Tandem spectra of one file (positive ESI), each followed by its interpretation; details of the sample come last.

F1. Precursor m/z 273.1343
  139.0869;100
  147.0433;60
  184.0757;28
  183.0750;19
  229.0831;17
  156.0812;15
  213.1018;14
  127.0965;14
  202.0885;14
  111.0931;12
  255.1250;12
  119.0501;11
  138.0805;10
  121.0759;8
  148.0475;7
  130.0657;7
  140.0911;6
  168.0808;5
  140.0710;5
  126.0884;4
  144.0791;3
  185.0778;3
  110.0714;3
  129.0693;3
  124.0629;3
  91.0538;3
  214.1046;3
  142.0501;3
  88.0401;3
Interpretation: Fragments with one fitting formula: 156.0812 C11H10N+, 139.0869 C7H11N2O+, 121.0759 C7H9N2+. Tentative formulas, best first: C14H17N4O2+ 0.24. Retention time: 94 s.

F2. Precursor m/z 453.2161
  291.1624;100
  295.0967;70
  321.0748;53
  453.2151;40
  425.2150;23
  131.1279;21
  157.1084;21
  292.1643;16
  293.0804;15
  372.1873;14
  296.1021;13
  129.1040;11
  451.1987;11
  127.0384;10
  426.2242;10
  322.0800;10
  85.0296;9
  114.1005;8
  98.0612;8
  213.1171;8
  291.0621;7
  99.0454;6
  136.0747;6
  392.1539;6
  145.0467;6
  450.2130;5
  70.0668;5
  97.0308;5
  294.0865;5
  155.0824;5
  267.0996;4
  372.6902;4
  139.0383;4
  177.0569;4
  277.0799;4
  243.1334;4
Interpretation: Neutral losses: C6H10O5 to 291.1624. Fragments with one fitting formula: 157.1084 C6H13N4O+. Retention time: 178 s.

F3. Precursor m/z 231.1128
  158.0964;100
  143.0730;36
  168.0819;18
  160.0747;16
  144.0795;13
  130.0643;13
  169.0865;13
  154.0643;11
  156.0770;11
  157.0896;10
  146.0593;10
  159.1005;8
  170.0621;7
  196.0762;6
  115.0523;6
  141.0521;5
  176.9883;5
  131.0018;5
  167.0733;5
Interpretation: Likely Tetrahydroharman-3-carboxylic acid, CC1NC(C(=O)O)Cc2c1[nH]c1ccccc21 (C13H14N2O2, [M+H]+). A better scan would help confirm this. Retention time: 117 s.
Fragment ions: m/z 130.0643 C9H8N+ indolylmethyl (quinolinium); m/z 143.0730 C10H9N+•; m/z 146.0593 C9H8NO+ (loss of C4H7NO); m/z 154.0643 C11H8N+ (loss of C2H7NO2); m/z 158.0964 C11H12N+ (loss of C2H3NO2); m/z 160.0747 C10H10NO+ (loss of C3H5NO); m/z 196.0762 C13H10NO+ (loss of H2O + NH3)
Candidates for C13H14N2O2 [M+H]+, with the chance of each: Tetrahydroharman-3-carboxylic acid, CC1NC(C(=O)O)Cc2c1[nH]c1ccccc21 (80%); none of these (20%)

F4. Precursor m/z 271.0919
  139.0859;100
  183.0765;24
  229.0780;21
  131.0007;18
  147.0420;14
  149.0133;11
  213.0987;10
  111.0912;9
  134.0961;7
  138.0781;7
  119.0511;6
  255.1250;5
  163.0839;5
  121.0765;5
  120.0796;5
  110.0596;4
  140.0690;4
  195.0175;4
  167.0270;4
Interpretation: Fragments with one fitting formula: 111.0912 C6H11N2+. Tentative formulas, best first: C11H15N2O6+ 0.16. Retention time: 81 s.

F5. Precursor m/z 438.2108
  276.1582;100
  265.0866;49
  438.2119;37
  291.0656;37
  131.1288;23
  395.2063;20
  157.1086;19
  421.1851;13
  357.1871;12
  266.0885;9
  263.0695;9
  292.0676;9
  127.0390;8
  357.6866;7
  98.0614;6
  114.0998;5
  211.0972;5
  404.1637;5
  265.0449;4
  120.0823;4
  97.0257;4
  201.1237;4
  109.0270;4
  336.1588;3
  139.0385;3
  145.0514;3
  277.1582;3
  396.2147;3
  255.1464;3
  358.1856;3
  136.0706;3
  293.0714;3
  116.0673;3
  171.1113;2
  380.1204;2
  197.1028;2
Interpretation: Neutral losses: C6H10O5 to 276.1582. Fragments with one fitting formula: 157.1086 C6H13N4O+, 131.1288 C5H15N4+, 127.0390 C6H7O3+. Retention time: 182 s.

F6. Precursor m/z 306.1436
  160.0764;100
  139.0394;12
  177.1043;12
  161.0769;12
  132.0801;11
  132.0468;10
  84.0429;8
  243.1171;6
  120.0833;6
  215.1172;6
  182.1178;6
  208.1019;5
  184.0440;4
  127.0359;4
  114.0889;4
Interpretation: Fragments with one fitting formula: 139.0394 C7H7O3+, 132.0801 C9H10N+. Retention time: 87 s.

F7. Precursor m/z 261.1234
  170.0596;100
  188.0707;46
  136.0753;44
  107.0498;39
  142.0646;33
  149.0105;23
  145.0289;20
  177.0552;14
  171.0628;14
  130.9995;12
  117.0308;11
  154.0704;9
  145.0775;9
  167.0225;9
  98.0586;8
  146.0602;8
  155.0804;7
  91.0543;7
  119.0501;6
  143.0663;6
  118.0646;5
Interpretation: Likely cyclo(tyrosyl-prolyl), O=C1NC(Cc2ccc(O)cc2)C(=O)N2CCCC12 or a close isomer (C14H16N2O3, [M+H]+). Retention time: 94 s.
Fragment ions: m/z 91.0543 C7H7+; m/z 107.0498 C7H7O+; m/z 118.0646 C8H8N+; m/z 136.0753 C8H10NO+; m/z 142.0646 C10H8N+; m/z 145.0289 C9H5O2+; m/z 146.0602 C9H8NO+; m/z 155.0804 C7H11N2O2+; m/z 170.0596 C11H8NO+ (loss of C3H9NO2); m/z 177.0552 C10H9O3+ (loss of C4H8N2); m/z 188.0707 C11H10NO2+ (loss of C3H7NO)
Candidates for C14H16N2O3 [M+H]+, with the chance of each: cyclo(tyrosyl-prolyl), O=C1NC(Cc2ccc(O)cc2)C(=O)N2CCCC12 (76%); O=C1NC2CCCN(C2=O)C1Cc1ccc(O)cc1 (4%); none of these (20%)

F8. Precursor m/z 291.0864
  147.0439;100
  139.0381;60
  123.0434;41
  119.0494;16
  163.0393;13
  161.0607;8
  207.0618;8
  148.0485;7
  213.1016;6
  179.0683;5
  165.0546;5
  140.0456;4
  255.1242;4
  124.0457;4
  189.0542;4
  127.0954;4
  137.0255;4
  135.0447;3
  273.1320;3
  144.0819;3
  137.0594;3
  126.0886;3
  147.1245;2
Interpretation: Likely epicatechin, Oc1cc(O)c2c(c1)OC(c1ccc(O)c(O)c1)C(O)C2 or a close isomer (C15H14O6, [M+H]+). Likely class: Flavonoids. Retention time: 102 s.
Fragment ions: m/z 119.0494 C8H7O+; m/z 123.0434 C7H7O2+; m/z 139.0381 C7H7O3+; m/z 147.0439 C9H7O2+; m/z 163.0393 C9H7O3+; m/z 165.0546 C9H9O3+
Candidates for C15H14O6 [M+H]+, with the chance of each: epicatechin, Oc1cc(O)c2c(c1)OC(c1ccc(O)c(O)c1)C(O)C2 (40%); none of these (60%)

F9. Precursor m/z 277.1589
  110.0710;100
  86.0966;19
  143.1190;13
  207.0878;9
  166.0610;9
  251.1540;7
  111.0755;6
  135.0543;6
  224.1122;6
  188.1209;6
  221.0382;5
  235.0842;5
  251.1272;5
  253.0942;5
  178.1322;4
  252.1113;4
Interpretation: Fragments with one fitting formula: 86.0966 C5H12N+. Possible markers: 86.0966 (leucine or isoleucine immonium). Retention time: 127 s.

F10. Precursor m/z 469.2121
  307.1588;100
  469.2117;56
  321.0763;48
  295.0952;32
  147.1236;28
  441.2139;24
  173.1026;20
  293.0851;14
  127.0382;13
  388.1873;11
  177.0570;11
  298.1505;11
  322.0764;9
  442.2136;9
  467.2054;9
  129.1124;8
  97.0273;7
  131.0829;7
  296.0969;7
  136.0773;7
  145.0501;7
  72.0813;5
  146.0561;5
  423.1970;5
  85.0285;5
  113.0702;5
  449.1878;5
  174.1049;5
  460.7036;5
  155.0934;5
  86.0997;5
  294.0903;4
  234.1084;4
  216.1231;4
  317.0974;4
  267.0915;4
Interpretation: Neutral losses: C6H10O5 to 307.1588. Fragments with one fitting formula: 173.1026 C6H13N4O2+, 147.1236 C5H15N4O+, 85.0285 C4H5O2+, 72.0813 C4H10N+. Retention time: 175 s.

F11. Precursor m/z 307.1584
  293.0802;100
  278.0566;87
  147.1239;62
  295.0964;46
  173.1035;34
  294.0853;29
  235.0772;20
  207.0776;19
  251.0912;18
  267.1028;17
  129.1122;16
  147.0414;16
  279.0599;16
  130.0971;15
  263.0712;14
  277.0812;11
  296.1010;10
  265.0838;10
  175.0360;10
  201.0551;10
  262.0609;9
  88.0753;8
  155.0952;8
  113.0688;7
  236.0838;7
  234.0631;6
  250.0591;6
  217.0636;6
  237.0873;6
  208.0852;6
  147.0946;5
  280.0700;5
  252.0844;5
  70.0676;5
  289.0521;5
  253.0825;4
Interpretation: Reads as metal adduct ion. Retention time: 180 s.

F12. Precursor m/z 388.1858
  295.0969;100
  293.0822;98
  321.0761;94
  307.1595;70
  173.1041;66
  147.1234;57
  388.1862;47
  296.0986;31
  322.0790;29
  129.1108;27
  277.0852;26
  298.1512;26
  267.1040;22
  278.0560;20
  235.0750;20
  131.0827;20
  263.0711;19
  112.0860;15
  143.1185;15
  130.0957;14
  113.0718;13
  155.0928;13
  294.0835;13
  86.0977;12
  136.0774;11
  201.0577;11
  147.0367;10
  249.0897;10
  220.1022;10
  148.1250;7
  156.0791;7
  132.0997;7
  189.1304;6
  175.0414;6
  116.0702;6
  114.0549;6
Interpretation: Fragments with one fitting formula: 155.0928 C6H11N4O+, 147.1234 C5H15N4O+, 116.0702 C5H10NO2+, 114.0549 C5H8NO2+. Retention time: 171 s.

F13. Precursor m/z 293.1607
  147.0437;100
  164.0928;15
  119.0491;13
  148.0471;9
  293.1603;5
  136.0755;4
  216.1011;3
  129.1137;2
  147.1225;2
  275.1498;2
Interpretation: [M+H]+ of C14H20N4O3; best candidate, uncertain: N=C(N)NCC(O)CCNC(=O)C=Cc1ccc(O)cc1. Retention time: 65 s.
Fragment ions: m/z 119.0491 C8H7O+; m/z 147.0437 C9H7O2+; m/z 293.1603 C14H21N4O3+ (precursor)
Candidates for C14H20N4O3 [M+H]+, with the chance of each: N=C(N)NCC(O)CCNC(=O)C=Cc1ccc(O)cc1 (54%); NC(N)=NCCC(O)CNC(=O)C=Cc1ccc(O)cc1 (3%); none of these (43%)

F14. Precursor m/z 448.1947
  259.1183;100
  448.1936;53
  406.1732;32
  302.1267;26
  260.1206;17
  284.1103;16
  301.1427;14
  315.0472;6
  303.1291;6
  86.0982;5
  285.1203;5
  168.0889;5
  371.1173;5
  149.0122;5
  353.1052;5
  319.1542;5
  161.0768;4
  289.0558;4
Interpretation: [M+H]+ of C19H25N7O6; best candidate, uncertain: NC1=NC2NCC(CNc3ccc(C(=O)NC(CCC(=O)O)C(=O)O)cc3)NC2C(=O)N1. Retention time: 121 s.
Fragment ions: m/z 284.1103 C9H14N7O4+; m/z 289.0558 C12H9N4O5+; m/z 406.1732 C18H24N5O6+ (loss of CH2N2); m/z 448.1936 C19H26N7O6+ (precursor)
Candidates for C19H25N7O6 [M+H]+, with the chance of each: NC1=NC2NCC(CNc3ccc(C(=O)NC(CCC(=O)O)C(=O)O)cc3)NC2C(=O)N1 (56%); none of these (44%)

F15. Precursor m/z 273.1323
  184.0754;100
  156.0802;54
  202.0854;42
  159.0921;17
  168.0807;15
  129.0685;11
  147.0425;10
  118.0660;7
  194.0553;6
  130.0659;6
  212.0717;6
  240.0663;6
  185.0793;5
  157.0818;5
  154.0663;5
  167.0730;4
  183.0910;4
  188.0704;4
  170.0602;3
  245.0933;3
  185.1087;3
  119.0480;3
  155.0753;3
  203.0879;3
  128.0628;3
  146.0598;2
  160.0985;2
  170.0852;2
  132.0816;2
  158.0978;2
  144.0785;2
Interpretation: Fragments with one fitting formula: 159.0921 C10H11N2+, 156.0802 C11H10N+. Possible markers: 159.0921 (tryptophan immonium). Retention time: 179 s.

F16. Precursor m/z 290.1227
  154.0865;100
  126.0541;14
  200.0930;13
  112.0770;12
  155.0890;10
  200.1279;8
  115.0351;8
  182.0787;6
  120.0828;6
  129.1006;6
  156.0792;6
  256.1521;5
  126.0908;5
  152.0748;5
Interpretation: Fragments with one fitting formula: 154.0865 C8H12NO2+. Tentative formulas, best first: C12H20NO7+ 0.20. Retention time: 170 s.

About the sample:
Source given for the study: food metagenome
Acquired on: maXis
Extract: ethanol-water
Material: beverage
Method: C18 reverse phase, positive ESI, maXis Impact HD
Title: GFOP - Food - Plate1-26;28
